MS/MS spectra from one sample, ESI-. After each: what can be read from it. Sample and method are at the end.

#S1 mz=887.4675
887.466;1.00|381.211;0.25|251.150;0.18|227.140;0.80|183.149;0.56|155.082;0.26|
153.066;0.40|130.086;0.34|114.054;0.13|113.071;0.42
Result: [M-H]- of C46H64N8O10; a weak lead is CCC(C)C(NC(=O)C1CCCN1C(=O)CNC(=O)C1CCCN1C(=O)C(Cc1ccccc1)NC(=O)C1CCCN1C(=O)C(Cc1ccc(O)cc1)NC(=O)C(N)C(C)C)C(=O)O or something close to it. Class: Carboxylic acids and derivatives. Observed at 324 s. CE 40.
Peaks:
  887.466: precursor
  227.140: C11H19N2O3-
  183.149: C10H19N2O-
  155.082: C7H11N2O2-
  153.066: C7H9N2O2-
  130.086: C6H12NO2-
  114.054: C5H8NO2-
  113.071: C5H9N2O-
Candidates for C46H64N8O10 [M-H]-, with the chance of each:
  0.32 CCC(C)C(NC(=O)C1CCCN1C(=O)CNC(=O)C1CCCN1C(=O)C(Cc1ccccc1)NC(=O)C1CCCN1C(=O)C(Cc1ccc(O)cc1)NC(=O)C(N)C(C)C)C(=O)O
  0.03 CC(C)CC(NC(=O)C1CCCN1C(=O)CNC(=O)C1CCCN1C(=O)C(Cc1ccccc1)NC(=O)C1CCCN1C(=O)C(Cc1ccc(O)cc1)NC(=O)C(N)C(C)C)C(=O)O (in silico)
  0.65 other

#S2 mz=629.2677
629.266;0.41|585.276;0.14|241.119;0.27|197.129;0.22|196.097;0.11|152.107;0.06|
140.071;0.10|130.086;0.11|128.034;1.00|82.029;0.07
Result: Precursor loses CO2 to 585.276. Fragments with one fitting formula: 128.034 C5H6NO3-. Ranked ion formulas (unconfirmed): C39H37N2O6- (96% of fragment height). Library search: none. Observed at 324 s. CE 40.

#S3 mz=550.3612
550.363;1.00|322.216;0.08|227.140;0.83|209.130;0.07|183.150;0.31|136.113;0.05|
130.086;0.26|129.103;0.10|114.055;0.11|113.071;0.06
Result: Fragments with one fitting formula: 136.113 C9H14N-, 113.071 C5H9N2O-. No confident formula. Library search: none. Observed at 324 s. CE 40.

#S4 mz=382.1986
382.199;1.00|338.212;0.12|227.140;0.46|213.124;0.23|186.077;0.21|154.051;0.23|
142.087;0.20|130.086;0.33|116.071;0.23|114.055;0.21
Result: Fragments with one fitting formula: 116.071 C5H10NO2-, 114.055 C5H8NO2-. Ranked ion formulas (unconfirmed): C18H28N3O6- (84% of fragment height). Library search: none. Observed at 325 s. CE 40.

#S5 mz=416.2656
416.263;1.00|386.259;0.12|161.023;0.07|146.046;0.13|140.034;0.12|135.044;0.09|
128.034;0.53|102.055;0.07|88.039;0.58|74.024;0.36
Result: Ion formula probably C21H38NO7-. The spectrum may be mixed. Observed at 325 s. CE 40.
Peaks:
  416.263: precursor
  161.023: C9H5O3-
  146.046: C5H8NO4-
  140.034: C6H6NO3-
  135.044: C8H7O2-
  128.034: C5H6NO3-
  102.055: C4H8NO2-
  88.039: C3H6NO2-
  74.024: C2H4NO2-

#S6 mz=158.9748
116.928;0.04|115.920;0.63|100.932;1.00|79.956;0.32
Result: Likely inorganic or metal-containing ion. This scan alone may not settle the call. Observed at 325 s. CE 40.

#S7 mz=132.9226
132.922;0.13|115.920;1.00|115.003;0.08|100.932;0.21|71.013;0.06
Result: No confident formula. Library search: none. Observed at 325 s. CE 40.

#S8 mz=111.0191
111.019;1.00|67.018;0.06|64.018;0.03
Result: The ion is C4H3N2O2-. Observed at 325 s. CE 40.

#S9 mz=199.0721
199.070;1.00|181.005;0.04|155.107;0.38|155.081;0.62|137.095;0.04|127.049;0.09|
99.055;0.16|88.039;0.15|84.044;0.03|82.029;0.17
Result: [M-H]- of C8H12N2O4; a weak lead is 2-[[(2S)-5-oxopyrrolidine-2-carbonyl]amino]propanoic acid, CC(NC(=O)C1CCC(=O)N1)C(=O)O or something close to it. Class: Carboxylic acids and derivatives. Observed at 325 s. CE 40.
Peaks:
  199.070: precursor
  155.081: C7H11N2O2-
  127.049: C5H7N2O2-
  99.055: C4H7N2O-
  88.039: C3H6NO2-
  84.044: C4H6NO-
  82.029: C4H4NO-
Candidates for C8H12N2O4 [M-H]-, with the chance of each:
  0.41 2-[[(2S)-5-oxopyrrolidine-2-carbonyl]amino]propanoic acid, CC(NC(=O)C1CCC(=O)N1)C(=O)O
  0.03 CC(NC1=NC(C(=O)O)CC1)C(=O)O
  0.56 other

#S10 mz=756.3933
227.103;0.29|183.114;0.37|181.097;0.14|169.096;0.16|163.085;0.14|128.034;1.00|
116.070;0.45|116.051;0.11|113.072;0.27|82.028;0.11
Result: C37H54N7O10-; most likely C37H55N7O10 as [M-H]-. No structure assigned. Observed at 325 s. CE 40.
Peaks:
  183.114: C9H15N2O2-
  181.097: C9H13N2O2-
  169.096: C8H13N2O2-
  163.085: C9H11N2O-
  128.034: C5H6NO3-
  116.070: C5H10NO2-
  113.072: C5H9N2O-
  82.028: C4H4NO-

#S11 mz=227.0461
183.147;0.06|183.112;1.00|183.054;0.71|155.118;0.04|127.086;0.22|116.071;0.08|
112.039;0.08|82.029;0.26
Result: C12H7N2O3-; most likely C12H8N2O3 as [M-H]-. No structure assigned. The spectrum may be mixed. Observed at 325 s. CE 40.

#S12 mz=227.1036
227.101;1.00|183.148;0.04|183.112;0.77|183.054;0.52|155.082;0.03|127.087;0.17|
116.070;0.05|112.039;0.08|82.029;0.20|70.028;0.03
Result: Likely Pyroglutamylvaline, CC(C)C(NC(=O)C1CCC(=O)N1)C(=O)O or a close isomer (C10H16N2O4, [M-H]-). Class: Carboxylic acids and derivatives. Observed at 325 s. CE 40.
Peaks:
  227.101: precursor
  183.112: C9H15N2O2-
  155.082: C7H11N2O2-
  127.087: C6H11N2O-
  116.070: C5H10NO2-
  112.039: C5H6NO2-
  82.029: C4H4NO-
  70.028: C3H4NO-
Candidates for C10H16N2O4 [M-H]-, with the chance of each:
  0.75 Pyroglutamylvaline, CC(C)C(NC(=O)C1CCC(=O)N1)C(=O)O
  0.04 2-[(5-oxopyrrolidine-2-carbonyl)amino]pentanoic acid, CCCC(NC(=O)C1CCC(=O)N1)C(=O)O
  0.21 other

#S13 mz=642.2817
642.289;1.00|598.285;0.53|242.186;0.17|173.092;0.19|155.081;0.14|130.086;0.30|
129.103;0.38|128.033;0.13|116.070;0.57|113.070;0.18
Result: Precursor loses CO2 to 598.285. Fragments with one fitting formula: 116.070 C5H10NO2-. No confident formula. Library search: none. Observed at 325 s. CE 40.

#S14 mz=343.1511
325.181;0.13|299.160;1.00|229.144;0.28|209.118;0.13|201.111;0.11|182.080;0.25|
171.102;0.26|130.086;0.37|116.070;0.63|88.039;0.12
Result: Ion formula probably C15H23N2O7-. The spectrum may be mixed. Observed at 325 s. CE 40.
Peaks:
  299.160: C14H23N2O5-
  229.144: C12H21O4-
  209.118: C12H17O3-
  201.111: C10H17O4-
  182.080: C9H12NO3-
  171.102: C9H15O3-
  130.086: C6H12NO2-
  116.070: C5H10NO2-
  88.039: C3H6NO2-

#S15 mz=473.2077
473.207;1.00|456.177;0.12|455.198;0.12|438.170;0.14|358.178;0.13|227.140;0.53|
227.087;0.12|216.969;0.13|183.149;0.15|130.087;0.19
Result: Reads as magnesium adduct ion (MgC18H33N4O9-). Observed at 326 s. CE 40.

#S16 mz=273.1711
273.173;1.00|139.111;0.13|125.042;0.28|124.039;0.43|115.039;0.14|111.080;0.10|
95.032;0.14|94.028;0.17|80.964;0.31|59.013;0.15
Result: Fragments with one fitting formula: 115.039 C5H7O3-, 59.013 C2H3O2-. No confident formula. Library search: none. Observed at 326 s. CE 40.

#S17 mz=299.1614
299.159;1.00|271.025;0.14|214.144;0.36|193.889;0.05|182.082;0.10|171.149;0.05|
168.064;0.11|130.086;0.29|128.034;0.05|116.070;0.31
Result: Ion formula probably C14H23N2O5-. Observed at 326 s. CE 40.
Peaks:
  299.159: precursor
  214.144: C11H20NO3-
  182.082: C9H12NO3-
  171.149: C9H19N2O-
  168.064: C8H10NO3-
  130.086: C6H12NO2-
  128.034: C5H6NO3-
  116.070: C5H10NO2-

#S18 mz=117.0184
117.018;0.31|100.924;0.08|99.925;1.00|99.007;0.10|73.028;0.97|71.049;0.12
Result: [M-H]- of C4H6O4; best candidate, uncertain: Succinic acid, O=C(O)CCC(=O)O. The spectrum may be mixed. Observed at 326 s. CE 40.

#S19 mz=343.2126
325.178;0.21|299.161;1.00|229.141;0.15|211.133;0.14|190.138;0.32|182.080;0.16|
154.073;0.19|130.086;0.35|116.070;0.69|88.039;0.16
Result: Fragments with one fitting formula: 116.070 C5H10NO2-, 88.039 C3H6NO2-. Ranked ion formulas (unconfirmed): C19H27N4O2- (74% of fragment height). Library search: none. The spectrum may be mixed. Observed at 326 s. CE 40.

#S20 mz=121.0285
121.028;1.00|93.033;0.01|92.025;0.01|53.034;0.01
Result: Ion formula probably C7H5O2-. Observed at 326 s. CE 40.
Peaks:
  121.028: precursor
  93.033: C6H5O-
Candidates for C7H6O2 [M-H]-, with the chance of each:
  0.36 4-hydroxybenzaldehyde, O=Cc1ccc(O)cc1
  0.04 2-Hydroxybenzaldehyde, O=Cc1ccccc1O
  0.60 other

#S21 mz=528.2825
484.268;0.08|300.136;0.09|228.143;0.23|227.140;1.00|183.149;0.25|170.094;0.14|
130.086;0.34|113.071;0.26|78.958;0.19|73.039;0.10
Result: Fragments with one fitting formula: 73.039 C2H5N2O-. No confident formula. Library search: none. Observed at 326 s. CE 40.

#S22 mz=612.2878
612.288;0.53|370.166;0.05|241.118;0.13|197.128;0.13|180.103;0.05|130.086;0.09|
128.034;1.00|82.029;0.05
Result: C27H42N5O11-; most likely C27H43N5O11 as [M-H]-. No structure assigned. Class: Polypeptides. Observed at 326 s. CE 40.
Peaks:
  612.288: precursor
  241.118: C11H17N2O4-
  197.128: C10H17N2O2-
  180.103: C10H14NO2-
  130.086: C6H12NO2-
  128.034: C5H6NO3-
  82.029: C4H4NO-

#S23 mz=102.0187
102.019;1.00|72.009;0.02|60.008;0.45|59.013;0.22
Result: Ion formula probably C3H4NO3-. Observed at 326 s. CE 40.
Peaks:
  102.019: precursor
  72.009: C2H2NO2-
  60.008: CH2NO2-
  59.013: C2H3O2-

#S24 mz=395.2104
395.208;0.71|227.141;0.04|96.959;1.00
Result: Ion formula probably C18H35O7S-. Observed at 327 s. CE 40.
Peaks:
  395.208: precursor
  227.141: C16H19O-
  96.959: HO4S-
Candidates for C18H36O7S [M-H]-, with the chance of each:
  0.04 FA 18:0+2O+SO4, CCCCCCCCC(O)C(O)CCCCCCCC(=O)OS(=O)(=O)O
  0.04 9-hydroxy-10-sulfooxyoctadecanoic acid, CCCCCCCCC(OS(=O)(=O)O)C(O)CCCCCCCC(=O)O
  0.04 10-hydroxy-9-sulfooxyoctadecanoic acid, CCCCCCCCC(O)C(CCCCCCCC(=O)O)OS(=O)(=O)O
  0.88 other

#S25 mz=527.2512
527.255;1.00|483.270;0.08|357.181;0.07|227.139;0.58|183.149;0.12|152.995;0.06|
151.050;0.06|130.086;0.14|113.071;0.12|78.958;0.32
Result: Fragments with one fitting formula: 113.071 C5H9N2O-. No confident formula. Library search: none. Observed at 327 s. CE 40.

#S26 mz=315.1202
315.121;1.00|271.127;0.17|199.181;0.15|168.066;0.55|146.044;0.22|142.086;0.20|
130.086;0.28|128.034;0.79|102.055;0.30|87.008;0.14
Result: Precursor loses CO2 to 271.127. Fragments with one fitting formula: 128.034 C5H6NO3-, 102.055 C4H8NO2-, 87.008 C3H3O3-. Ranked ion formulas (unconfirmed): C13H19N2O7- (80% of fragment height). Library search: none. Observed at 327 s. CE 40.

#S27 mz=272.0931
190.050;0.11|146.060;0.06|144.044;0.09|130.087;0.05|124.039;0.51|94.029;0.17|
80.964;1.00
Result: C15H14NO4-; most likely C15H15NO4 as [M-H]-. No structure assigned. Some main peaks are unassigned, so the spectrum may be mixed. The spectrum may be mixed. Observed at 327 s. CE 40.

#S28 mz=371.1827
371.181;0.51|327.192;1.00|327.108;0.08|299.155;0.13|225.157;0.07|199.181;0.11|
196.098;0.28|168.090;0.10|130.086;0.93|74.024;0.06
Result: The ion is C17H27N2O7-. Class: Carboxylic acids and derivatives. This scan alone may not settle the call. Observed at 327 s. CE 40.
Peaks:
  371.181: precursor
  327.192: C16H27N2O5-
  225.157: C12H21N2O2-
  199.181: C11H23N2O-
  130.086: C6H12NO2-
  74.024: C2H4NO2-

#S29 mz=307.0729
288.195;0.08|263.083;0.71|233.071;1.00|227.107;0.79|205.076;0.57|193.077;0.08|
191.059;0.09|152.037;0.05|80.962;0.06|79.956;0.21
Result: Precursor loses C2H2O3 to 233.071. Ranked ion formulas (unconfirmed): C15H16O5P- (71% of fragment height). Top candidate: [M-H]- of C15H17O5P. If C15H16O5P-: fragments: 263.083 C14H16O3P-, 227.107 C15H15O2-. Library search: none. Observed at 327 s. CE 40.

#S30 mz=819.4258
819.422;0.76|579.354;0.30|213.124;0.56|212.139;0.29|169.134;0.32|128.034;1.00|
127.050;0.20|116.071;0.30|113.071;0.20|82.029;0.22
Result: C38H59N8O12-; most likely C38H60N8O12 as [M-H]-. No structure assigned. Class: Polypeptides. Observed at 327 s. CE 40.
Peaks:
  819.422: precursor
  213.124: C10H17N2O3-
  212.139: C10H18N3O2-
  169.134: C9H17N2O-
  128.034: C5H6NO3-
  127.050: C5H7N2O2-
  116.071: C5H10NO2-
  113.071: C5H9N2O-
  82.029: C4H4NO-

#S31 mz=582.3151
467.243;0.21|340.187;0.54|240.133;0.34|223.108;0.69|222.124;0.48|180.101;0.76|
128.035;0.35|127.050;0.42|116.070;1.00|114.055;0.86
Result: Fragments with one fitting formula: 128.035 C5H6NO3-, 116.070 C5H10NO2-, 114.055 C5H8NO2-. No confident formula. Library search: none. Observed at 327 s. CE 40.

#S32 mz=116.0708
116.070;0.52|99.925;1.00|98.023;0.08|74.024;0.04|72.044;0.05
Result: C5H10NO2-; most likely C5H11NO2 as [M-H]-. No structure assigned. The spectrum may be mixed. Observed at 328 s. CE 40.

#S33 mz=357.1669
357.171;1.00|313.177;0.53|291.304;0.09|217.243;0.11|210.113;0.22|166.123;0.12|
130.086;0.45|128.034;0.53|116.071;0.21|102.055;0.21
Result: Fragments with one fitting formula: 128.034 C5H6NO3-, 116.071 C5H10NO2-, 102.055 C4H8NO2-. No confident formula. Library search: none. Observed at 328 s. CE 40.

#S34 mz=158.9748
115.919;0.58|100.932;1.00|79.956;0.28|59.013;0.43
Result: Likely inorganic or metal-containing ion. The spectrum may be mixed. Observed at 328 s. CE 40.
